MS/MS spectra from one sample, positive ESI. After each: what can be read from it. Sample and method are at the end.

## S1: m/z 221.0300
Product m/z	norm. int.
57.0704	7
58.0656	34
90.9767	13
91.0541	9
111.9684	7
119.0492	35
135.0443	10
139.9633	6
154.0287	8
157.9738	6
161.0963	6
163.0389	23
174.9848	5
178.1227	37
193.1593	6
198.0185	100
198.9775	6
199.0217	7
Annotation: Formula: undetermined. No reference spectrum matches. Eluted at 8.6 min.

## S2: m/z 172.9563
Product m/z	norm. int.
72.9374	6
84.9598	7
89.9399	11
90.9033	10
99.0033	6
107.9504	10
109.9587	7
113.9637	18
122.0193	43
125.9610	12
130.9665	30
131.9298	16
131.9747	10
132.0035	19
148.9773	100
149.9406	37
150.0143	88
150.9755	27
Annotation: Likely inorganic or metal-containing ion. Estimated probability 0.80. Eluted at 7.8 min.

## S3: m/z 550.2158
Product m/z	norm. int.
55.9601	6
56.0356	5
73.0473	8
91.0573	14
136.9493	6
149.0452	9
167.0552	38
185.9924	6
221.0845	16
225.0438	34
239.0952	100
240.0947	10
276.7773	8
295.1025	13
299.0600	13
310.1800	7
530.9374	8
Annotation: Likely siloxane background ion. Estimated probability 0.95. Eluted at 8.7 min.

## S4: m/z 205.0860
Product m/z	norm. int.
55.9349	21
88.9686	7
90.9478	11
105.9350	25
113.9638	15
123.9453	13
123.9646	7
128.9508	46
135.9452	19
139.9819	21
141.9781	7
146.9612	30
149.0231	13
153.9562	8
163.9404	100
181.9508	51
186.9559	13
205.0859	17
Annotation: Ion formula probably C12H13O3+. Another ion of the same compound would help confirm this. Much of the strong signal is not assigned to this ion. Eluted at 8.9 min.

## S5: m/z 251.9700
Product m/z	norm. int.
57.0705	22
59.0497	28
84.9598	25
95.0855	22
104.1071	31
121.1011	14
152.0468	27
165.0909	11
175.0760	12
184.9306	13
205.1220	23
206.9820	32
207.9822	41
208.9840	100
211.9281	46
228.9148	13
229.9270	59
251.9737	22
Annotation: Formula: undetermined. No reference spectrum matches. Eluted at 8.3 min.

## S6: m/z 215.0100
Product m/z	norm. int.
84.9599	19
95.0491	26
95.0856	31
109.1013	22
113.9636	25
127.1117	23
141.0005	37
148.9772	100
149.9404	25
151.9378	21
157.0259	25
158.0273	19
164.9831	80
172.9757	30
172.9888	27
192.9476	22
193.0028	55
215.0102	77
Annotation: Formula: undetermined. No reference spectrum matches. Eluted at 9.0 min.

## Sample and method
Mass spectrometer: Q Exactive
Sample metadata: run type: blank
Dataset: ONR RatStudy
MassIVE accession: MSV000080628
